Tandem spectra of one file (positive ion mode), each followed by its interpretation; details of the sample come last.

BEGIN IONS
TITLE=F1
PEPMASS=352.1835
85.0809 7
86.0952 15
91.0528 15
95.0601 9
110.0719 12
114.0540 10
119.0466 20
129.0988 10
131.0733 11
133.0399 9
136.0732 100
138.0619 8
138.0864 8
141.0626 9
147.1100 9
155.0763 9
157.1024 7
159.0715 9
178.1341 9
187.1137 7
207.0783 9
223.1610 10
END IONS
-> Ion formula probably C17H26N3O5+. Confidence 0.66. It comes off at 2.8 min.
Possible structures for C17H25N3O5 [M+H]+ (probability): Tyr-Leu-Gly, CC(C)CC(NC(=O)C(N)Cc1ccc(O)cc1)C(=O)NCC(=O)O 20%; Tyr-Ile-Gly, CCC(C)C(NC(=O)C(N)Cc1ccc(O)cc1)C(=O)NCC(=O)O 7%; Tyr-Ala-Val, CC(NC(=O)C(N)Cc1ccc(O)cc1)C(=O)NC(C(=O)O)C(C)C 5%; Tyr-Gly-Ile, CCC(C)C(NC(=O)CNC(=O)C(N)Cc1ccc(O)cc1)C(=O)O 4%; Gly-Tyr-Leu, CC(C)CC(NC(=O)C(Cc1ccc(O)cc1)NC(=O)CN)C(=O)O 4%; none of these 60%
Fragment ions: 86.0952 C5H12N+; 91.0528 C7H7+; 95.0601 C5H7N2+; 114.0540 C5H8NO2+; 133.0399 C7H5N2O+; 136.0732 C8H10NO+; 138.0864 C3H12N3O3+; 141.0626 C6H9N2O2+; 147.1100 C6H15N2O2+; 207.0783 C15H11O+

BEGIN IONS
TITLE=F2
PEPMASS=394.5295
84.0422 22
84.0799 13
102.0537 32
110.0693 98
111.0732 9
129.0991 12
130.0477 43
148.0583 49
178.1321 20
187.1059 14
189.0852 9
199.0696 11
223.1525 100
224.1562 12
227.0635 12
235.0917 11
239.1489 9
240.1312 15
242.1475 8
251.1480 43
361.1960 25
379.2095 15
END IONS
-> Low-mass fragments fit 102.0537 C4H8NO2+, 84.0799 C5H10N+. It comes off at 2.8 min.

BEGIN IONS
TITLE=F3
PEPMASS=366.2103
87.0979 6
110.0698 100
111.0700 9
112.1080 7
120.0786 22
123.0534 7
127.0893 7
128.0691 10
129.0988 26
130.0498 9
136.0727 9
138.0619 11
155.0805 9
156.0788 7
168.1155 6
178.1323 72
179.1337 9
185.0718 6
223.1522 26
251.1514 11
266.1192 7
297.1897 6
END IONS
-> No annotation. It comes off at 2.8 min.

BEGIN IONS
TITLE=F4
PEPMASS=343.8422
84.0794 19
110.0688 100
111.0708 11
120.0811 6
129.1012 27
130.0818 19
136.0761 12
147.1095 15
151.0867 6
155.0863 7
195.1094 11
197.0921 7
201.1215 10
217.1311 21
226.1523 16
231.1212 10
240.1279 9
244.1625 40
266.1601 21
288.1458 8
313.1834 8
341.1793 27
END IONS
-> Low-mass fragments fit 84.0794 C5H10N+. It comes off at 2.8 min.

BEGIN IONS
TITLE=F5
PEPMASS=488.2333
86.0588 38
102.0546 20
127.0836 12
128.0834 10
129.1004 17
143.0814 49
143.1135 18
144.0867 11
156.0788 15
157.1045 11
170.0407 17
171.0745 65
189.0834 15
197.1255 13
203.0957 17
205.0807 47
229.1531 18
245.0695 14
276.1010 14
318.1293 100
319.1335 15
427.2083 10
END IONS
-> Ion formula probably C24H34N5O4S+. A better scan would help confirm this. Confidence 0.72. It comes off at 2.8 min.
Possible structures for C24H33N5O4S [M+H]+ (probability): Cc1ncsc1-c1ccc(CNC(=O)C2CC(O)CN2C(=O)C(NC(=O)CN)C(C)(C)C)cc1 25%; none of these 75%
Fragment ions: 86.0588 C4H8NO+; 102.0546 C4H8NO2+; 129.1004 C6H13N2O+; 143.0814 C6H11N2O2+; 156.0788 C11H10N+; 157.1045 C9H17S+; 171.0745 C7H11N2O3+; 197.1255 C10H17N2O2+; 229.1531 C11H21N2O3+; 318.1293 C21H20NS+; 427.2083 C23H31N4O2S+ (loss of CH3NO2)

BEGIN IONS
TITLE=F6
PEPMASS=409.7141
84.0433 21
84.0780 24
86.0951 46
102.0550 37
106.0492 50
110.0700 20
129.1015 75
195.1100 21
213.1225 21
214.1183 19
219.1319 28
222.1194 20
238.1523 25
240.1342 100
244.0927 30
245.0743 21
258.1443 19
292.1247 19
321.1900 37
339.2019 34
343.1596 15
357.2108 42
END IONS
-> Low-mass fragments fit 102.0550 C4H8NO2+, 86.0951 C5H12N+. It comes off at 2.8 min.

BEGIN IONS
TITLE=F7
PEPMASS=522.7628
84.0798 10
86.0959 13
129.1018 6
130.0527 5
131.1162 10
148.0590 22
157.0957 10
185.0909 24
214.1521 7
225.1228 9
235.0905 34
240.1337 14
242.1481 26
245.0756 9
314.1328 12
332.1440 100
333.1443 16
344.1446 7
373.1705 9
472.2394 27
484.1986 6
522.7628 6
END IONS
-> Low-mass fragments fit 86.0959 C5H12N+, 84.0798 C5H10N+. It comes off at 2.9 min.

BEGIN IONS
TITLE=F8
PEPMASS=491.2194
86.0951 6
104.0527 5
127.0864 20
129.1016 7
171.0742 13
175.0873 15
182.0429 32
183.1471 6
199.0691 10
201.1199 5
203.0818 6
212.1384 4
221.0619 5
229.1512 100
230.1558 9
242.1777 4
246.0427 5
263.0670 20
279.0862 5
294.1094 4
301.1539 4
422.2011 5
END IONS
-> Ion C20H35N4O8S+, likely [M+H]+ of C20H34N4O8S; structure open. A better scan would help confirm this. Confidence 0.76. It comes off at 2.9 min.
Fragment ions: 86.0951 C5H12N+; 104.0527 C4H10NS+; 127.0864 C6H11N2O+; 129.1016 C6H13N2O+; 171.0742 C7H11N2O3+; 175.0873 C7H15N2OS+; 182.0429 C8H8NO4+; 183.1471 C10H19N2O+; 199.0691 C8H11N2O4+; 201.1199 C9H17N2O3+; 229.1512 C11H21N2O3+

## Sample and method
Organism or sample type: Mus musculus
Mass spectrometer: maXis
Preparation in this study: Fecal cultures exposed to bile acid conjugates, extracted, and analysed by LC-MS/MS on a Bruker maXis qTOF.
Dose: 50 uM
Treatment: Gly-conjugated bile acid
Method: LC-MS maXis
Material: fecal culture
Data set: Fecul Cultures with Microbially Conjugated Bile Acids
